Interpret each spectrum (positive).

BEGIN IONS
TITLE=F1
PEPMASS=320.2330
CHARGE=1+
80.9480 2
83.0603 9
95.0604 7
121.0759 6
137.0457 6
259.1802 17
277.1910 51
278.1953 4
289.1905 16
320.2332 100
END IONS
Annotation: Tentative composition C18H30N3O2+. Confidence 0.61. It comes off at 119 s.
Fragment ions: m/z 83.0603 C4H7N2+; m/z 95.0604 C5H7N2+; m/z 121.0759 C7H9N2+; m/z 259.1802 C16H23N2O+ loss of C2H7NO; m/z 277.1910 C16H25N2O2+ loss of C2H5N; m/z 289.1905 C17H25N2O2+ loss of CH5N; m/z 320.2332 C18H30N3O2+ precursor

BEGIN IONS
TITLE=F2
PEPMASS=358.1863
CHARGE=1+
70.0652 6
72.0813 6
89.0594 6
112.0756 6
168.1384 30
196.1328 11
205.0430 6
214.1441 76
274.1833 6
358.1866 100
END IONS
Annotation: Precursor loses C6H10O5 to 196.1328. Low-mass fragments fit 89.0594 C4H9O2+, 72.0813 C4H10N+, 70.0652 C4H8N+. Tentative formulas, best first: C17H28NO7+ 0.48. It comes off at 120 s.

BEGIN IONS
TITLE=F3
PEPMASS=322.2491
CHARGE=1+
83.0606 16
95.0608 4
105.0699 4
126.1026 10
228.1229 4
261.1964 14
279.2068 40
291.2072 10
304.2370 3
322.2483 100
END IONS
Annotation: Tentative composition C18H32N3O2+. Confidence 0.67. It comes off at 125 s.
Fragment ions: m/z 83.0606 C4H7N2+; m/z 95.0608 C5H7N2+; m/z 105.0699 C8H9+; m/z 126.1026 C6H12N3+; m/z 261.1964 C16H25N2O+ loss of C2H7NO; m/z 279.2068 C16H27N2O2+ loss of C2H5N; m/z 291.2072 C17H27N2O2+ loss of CH5N; m/z 304.2370 C18H30N3O+ loss of H2O; m/z 322.2483 C18H32N3O2+ precursor

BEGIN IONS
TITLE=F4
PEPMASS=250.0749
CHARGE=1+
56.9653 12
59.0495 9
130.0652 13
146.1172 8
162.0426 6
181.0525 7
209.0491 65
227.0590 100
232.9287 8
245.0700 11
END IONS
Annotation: Low-mass fragments fit 130.0652 C9H8N+, 59.0495 C3H7O+. It comes off at 125 s.

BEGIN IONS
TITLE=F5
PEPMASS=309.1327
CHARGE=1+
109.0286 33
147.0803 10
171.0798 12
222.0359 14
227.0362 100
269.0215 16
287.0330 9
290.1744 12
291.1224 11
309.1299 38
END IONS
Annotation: Precursor loses H2O to 291.1224, C6H10O5 to 147.0803. Low-mass fragments fit 109.0286 C6H5O2+. It comes off at 131 s.

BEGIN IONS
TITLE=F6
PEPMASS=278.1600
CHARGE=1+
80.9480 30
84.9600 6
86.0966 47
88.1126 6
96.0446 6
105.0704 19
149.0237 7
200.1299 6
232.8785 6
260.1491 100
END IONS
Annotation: Ion formula C12H24NO6+; adduct and structure open. A better scan would help confirm this. Confidence 0.94. It comes off at 136 s.
Fragment ions: m/z 105.0704 C8H9+; m/z 149.0237 C8H5O3+; m/z 260.1491 C12H22NO5+ loss of H2O

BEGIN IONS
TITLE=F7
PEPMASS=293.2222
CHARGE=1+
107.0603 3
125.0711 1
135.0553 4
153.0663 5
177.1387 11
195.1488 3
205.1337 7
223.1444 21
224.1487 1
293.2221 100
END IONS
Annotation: C17H29N2O2+; most likely C17H28N2O2 as [M+H]+. No structure assigned. Confidence 0.89. It comes off at 158 s.
Fragment ions: m/z 107.0603 C6H7N2+; m/z 125.0711 C6H9N2O+; m/z 135.0553 C7H7N2O+; m/z 153.0663 C7H9N2O2+; m/z 177.1387 C11H17N2+; m/z 195.1488 C11H19N2O+ loss of C6H10O; m/z 205.1337 C12H17N2O+ loss of C5H12O; m/z 223.1444 C12H19N2O2+ loss of C5H10; m/z 293.2221 C17H29N2O2+ precursor

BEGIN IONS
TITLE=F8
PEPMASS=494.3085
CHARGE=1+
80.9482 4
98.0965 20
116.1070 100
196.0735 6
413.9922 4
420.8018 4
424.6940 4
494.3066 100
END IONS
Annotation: Low-mass fragments fit 98.0965 C6H12N+. Tentative formulas, best first: C25H45NNaO7+ 0.10. It comes off at 265 s.

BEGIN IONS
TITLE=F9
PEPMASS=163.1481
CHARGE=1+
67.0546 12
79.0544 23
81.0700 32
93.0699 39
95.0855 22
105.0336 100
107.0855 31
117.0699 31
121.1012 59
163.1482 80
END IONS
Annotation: Ion formula C12H19+; adduct and structure open. Confidence 0.99. It comes off at 271 s.
Fragment ions: m/z 67.0546 C5H7+ loss of C7H12; m/z 79.0544 C6H7+ loss of C6H12; m/z 81.0700 C6H9+ loss of C6H10; m/z 93.0699 C7H9+ loss of C5H10; m/z 95.0855 C7H11+ loss of C5H8; m/z 107.0855 C8H11+ loss of C4H8; m/z 121.1012 C9H13+ loss of C3H6; m/z 163.1482 C12H19+ precursor

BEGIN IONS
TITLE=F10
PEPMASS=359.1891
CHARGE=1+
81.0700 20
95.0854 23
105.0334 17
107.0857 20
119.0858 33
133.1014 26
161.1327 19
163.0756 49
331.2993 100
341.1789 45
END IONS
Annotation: Precursor loses H2O to 341.1789. Low-mass fragments fit 161.1327 C12H17+, 133.1014 C10H13+, 119.0858 C9H11+, 107.0857 C8H11+, 95.0854 C7H11+, 81.0700 C6H9+. It comes off at 273 s.

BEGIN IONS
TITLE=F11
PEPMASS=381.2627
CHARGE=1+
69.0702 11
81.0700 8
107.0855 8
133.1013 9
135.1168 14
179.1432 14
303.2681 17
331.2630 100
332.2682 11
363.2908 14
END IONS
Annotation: Tentative composition C22H37O5+. It comes off at 290 s.

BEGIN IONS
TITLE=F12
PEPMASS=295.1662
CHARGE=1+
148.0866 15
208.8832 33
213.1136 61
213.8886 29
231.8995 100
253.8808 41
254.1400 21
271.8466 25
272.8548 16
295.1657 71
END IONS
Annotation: Low-mass fragments fit 148.0866 C8H10N3+. It comes off at 494 s.

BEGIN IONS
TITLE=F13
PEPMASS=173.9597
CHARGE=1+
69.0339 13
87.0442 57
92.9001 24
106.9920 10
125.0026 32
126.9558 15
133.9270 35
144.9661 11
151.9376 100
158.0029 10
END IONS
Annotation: Likely inorganic or metal-containing ion. Confidence 0.80. It comes off at 535 s.

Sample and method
Source given for the study: environmental samples
MS platform: Q Exactive
Preparation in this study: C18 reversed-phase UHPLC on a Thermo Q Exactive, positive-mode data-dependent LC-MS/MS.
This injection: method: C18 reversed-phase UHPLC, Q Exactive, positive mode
Study: EMP 500 Metabolomics
